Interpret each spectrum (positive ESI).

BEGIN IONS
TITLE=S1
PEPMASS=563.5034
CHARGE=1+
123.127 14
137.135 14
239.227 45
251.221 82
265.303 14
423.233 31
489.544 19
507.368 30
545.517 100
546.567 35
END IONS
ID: The ion is C36H67O4+. This scan alone may not settle the call. Elutes at 46.3 min.

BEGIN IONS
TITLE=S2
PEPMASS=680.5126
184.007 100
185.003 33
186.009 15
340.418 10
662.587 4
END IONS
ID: Tentative formulas, best first: C36H76NO6P2+, score 0.13. Elutes at 46.4 min.

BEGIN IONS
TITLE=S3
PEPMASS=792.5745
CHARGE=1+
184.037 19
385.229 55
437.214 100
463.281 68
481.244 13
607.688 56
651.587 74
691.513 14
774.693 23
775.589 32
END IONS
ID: Best ion formula, uncertain: C42H83NO10P+. Elutes at 46.5 min.

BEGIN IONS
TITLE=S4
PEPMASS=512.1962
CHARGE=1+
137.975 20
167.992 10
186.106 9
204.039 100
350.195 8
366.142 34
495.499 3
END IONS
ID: The ion is C20H34NO14+. This scan alone may not settle the call. Some main peaks are unassigned, so the spectrum may be mixed. Elutes at 46.7 min.

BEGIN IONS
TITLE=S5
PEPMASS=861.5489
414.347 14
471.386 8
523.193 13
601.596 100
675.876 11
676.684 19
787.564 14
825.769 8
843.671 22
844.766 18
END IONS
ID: Best ion formula, uncertain: C45H82O13P+. This ion alone may not settle the call. Elutes at 46.9 min.

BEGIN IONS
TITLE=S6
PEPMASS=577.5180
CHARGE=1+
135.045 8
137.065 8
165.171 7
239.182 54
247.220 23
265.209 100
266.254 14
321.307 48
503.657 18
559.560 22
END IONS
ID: The ion is C37H69O4+. This scan alone may not settle the call. Elutes at 47.2 min.

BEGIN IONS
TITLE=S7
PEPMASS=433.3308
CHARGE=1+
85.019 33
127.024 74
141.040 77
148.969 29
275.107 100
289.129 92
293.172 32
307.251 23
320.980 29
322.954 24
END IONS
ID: Best ion formula, uncertain: C27H45O4+. This scan alone may not settle the call. Some main peaks are unassigned, so the spectrum may be mixed. Elutes at 47.4 min.

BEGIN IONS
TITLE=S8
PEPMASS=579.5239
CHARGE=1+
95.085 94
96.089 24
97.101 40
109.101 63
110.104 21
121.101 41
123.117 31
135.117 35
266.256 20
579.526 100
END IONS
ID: Small ions: 135.117 C10H15+, 123.117 C9H15+, 121.101 C9H13+, 109.101 C8H13+, 97.101 C7H13+, 95.085 C7H11+. Tentative formulas, best first: C39H67N2O+, score 0.16. Elutes at 48.0 min.

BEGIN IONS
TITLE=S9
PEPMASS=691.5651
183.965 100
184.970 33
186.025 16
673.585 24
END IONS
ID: Reads as inorganic or metal-containing ion. (p = 0.65). Elutes at 48.1 min.

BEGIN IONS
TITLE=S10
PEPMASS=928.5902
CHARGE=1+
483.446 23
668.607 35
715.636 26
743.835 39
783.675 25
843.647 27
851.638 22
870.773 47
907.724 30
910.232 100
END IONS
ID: Best ion formula, uncertain: C49H87NO13P+. Some main peaks are unassigned, so the spectrum may be mixed. Elutes at 48.3 min.

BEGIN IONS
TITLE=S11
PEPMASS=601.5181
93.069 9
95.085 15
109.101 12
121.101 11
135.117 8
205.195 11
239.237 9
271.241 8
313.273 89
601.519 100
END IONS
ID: Likely formula C39H70O5 ([M+H-H2O]+, ion C39H69O4+). (p = 0.83). Elutes at 48.5 min.
Fragment ions: m/z 93.069 C7H9+ | m/z 95.085 C7H11+ | m/z 109.101 C8H13+ | m/z 121.101 C9H13+ | m/z 135.117 C10H15+ | m/z 205.195 C15H25+ | m/z 239.237 C16H31O+ | m/z 271.241 C20H31+ | m/z 313.273 C19H37O3+ | m/z 601.519 C39H69O4+ precursor

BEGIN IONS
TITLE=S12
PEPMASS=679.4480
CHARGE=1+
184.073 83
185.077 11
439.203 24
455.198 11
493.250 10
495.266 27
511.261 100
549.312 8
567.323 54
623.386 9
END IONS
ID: Tentative formulas, best first: C44H59N2O4+, score 0.21. Elutes at 48.7 min.

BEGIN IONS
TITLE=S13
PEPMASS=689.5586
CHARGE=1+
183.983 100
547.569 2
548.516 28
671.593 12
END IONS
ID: Reads as inorganic or metal-containing ion. (p = 0.80). Elutes at 48.9 min.

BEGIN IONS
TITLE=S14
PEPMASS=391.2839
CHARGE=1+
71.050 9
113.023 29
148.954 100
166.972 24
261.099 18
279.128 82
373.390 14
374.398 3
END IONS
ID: The ion is C24H39O4+. This scan alone may not settle the call. Some main peaks are unassigned, so the spectrum may be mixed. Elutes at 49.2 min.

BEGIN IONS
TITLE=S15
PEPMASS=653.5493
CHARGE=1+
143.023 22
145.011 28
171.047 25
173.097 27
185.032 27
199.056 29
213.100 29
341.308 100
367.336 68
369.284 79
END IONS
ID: The ion is C43H73O4+. This scan alone may not settle the call. Elutes at 49.6 min.

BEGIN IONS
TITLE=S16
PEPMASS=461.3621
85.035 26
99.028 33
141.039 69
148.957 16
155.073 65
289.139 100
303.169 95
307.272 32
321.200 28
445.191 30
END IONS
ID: The ion is C29H49O4+. This scan alone may not settle the call. Some main peaks are unassigned, so the spectrum may be mixed. Elutes at 50.1 min.

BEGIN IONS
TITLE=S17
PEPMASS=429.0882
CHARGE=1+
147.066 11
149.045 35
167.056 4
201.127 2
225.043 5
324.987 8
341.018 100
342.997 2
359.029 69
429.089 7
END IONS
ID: Reads as siloxane background ion. (p = 0.95). Elutes at 50.2 min.

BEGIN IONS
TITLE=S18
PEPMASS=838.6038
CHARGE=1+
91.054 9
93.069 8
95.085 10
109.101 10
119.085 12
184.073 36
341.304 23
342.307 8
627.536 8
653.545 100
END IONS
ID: Small ions: 119.085 C9H11+, 109.101 C8H13+, 95.085 C7H11+, 93.069 C7H9+, 91.054 C7H7+. Elutes at 50.4 min.

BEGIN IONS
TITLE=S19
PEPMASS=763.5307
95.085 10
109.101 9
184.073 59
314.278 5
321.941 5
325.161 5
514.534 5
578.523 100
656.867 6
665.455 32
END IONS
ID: Small ions: 109.101 C8H13+, 95.085 C7H11+. Elutes at 50.6 min.

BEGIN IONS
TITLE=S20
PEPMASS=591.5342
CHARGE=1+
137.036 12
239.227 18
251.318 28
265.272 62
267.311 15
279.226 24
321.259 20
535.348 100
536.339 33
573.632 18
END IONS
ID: The ion is C38H71O4+. This scan alone may not settle the call. Elutes at 50.7 min.

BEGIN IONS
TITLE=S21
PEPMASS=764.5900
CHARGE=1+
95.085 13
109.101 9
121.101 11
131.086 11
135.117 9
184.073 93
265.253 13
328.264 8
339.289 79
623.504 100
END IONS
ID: Small ions: 135.117 C10H15+, 131.086 C10H11+, 121.101 C9H13+, 109.101 C8H13+, 95.085 C7H11+. Elutes at 51.6 min.

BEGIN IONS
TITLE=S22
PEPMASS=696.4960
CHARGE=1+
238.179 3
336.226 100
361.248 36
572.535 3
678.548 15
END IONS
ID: The ion is C39H71NO7P+. This scan alone may not settle the call. Some main peaks are unassigned, so the spectrum may be mixed. Elutes at 51.7 min.

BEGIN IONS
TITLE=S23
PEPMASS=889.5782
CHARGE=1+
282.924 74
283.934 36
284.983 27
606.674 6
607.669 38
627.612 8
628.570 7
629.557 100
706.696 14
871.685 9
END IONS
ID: Best ion formula, uncertain: C47H86O13P+. Some main peaks are unassigned, so the spectrum may be mixed. Elutes at 52.2 min.

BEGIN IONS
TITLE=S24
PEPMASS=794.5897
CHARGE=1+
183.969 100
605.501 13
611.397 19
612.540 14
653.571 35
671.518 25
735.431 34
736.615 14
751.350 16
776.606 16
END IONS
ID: Best ion formula, uncertain: C42H85NO10P+. Some main peaks are unassigned, so the spectrum may be mixed. Elutes at 53.0 min.

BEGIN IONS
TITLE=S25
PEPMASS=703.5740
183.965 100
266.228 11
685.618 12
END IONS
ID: Best ion formula, uncertain: C39H80N2O6P+. Some main peaks are unassigned, so the spectrum may be mixed. Elutes at 53.2 min.

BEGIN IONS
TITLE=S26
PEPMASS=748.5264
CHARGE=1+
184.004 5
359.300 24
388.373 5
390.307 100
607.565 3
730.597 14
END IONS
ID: Best ion formula, uncertain: C43H75NO7P+. This scan alone may not settle the call. Elutes at 53.5 min.

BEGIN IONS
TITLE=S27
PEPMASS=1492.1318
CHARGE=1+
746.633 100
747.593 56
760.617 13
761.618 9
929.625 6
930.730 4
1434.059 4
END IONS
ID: Best ion formula, uncertain: C82H161N2O16P2+. This ion alone may not settle the call. Some main peaks are unassigned, so the spectrum may be mixed. Elutes at 54.2 min.

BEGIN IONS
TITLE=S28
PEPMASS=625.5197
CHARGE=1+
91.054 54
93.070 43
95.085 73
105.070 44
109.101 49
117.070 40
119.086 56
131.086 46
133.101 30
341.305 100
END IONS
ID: Best ion formula, uncertain: C41H69O4+. Elutes at 55.1 min.
Fragment ions: m/z 91.054 C7H7+ | m/z 93.070 C7H9+ | m/z 95.085 C7H11+ | m/z 105.070 C8H9+ | m/z 109.101 C8H13+ | m/z 117.070 C9H9+ | m/z 119.086 C9H11+ | m/z 131.086 C10H11+ | m/z 133.101 C10H13+ | m/z 341.305 C21H41O3+

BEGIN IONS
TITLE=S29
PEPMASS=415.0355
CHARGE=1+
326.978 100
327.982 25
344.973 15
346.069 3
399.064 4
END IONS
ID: Reads as inorganic or metal-containing ion. This scan alone may not settle the call. (p = 0.78). Elutes at 55.5 min.

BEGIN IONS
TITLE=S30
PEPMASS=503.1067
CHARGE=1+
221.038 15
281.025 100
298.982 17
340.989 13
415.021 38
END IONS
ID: Reads as siloxane background ion. This scan alone may not settle the call. (p = 0.93). Elutes at 55.5 min.

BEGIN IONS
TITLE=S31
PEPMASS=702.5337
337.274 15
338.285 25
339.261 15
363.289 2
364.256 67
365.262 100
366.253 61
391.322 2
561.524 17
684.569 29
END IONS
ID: Best ion formula, uncertain: C39H75NO7P+. The selected precursor is its M+2 isotope peak. Elutes at 55.9 min.

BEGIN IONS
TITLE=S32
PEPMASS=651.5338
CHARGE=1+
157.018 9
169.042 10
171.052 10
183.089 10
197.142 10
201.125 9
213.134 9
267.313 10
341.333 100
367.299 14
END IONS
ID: The ion is C43H71O4+. This scan alone may not settle the call. Some main peaks are unassigned, so the spectrum may be mixed. Elutes at 56.2 min.

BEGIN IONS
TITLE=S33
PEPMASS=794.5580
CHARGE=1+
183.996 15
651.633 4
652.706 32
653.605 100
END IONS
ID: Best ion formula, uncertain: C45H79NO8P+. The selected precursor is its M+2 isotope peak. Elutes at 56.4 min.

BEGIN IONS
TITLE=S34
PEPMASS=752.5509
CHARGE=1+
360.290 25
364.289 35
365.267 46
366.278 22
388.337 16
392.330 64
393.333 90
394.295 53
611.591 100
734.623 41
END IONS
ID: Best ion formula, uncertain: C43H77NO7P+. The selected precursor is its M+2 isotope peak. (p = 0.64). Elutes at 56.6 min.

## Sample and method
Source: Homo sapiens
MS platform: LTQ Orbitrap Velos
Preparation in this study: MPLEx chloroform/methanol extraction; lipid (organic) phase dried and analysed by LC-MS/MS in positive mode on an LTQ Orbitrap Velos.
Run details: time: 0 hours; method: lipidomics, positive mode; material: Calu-3 2B4 cells; treatment: MERS-CoV expressing RFP infection
Study: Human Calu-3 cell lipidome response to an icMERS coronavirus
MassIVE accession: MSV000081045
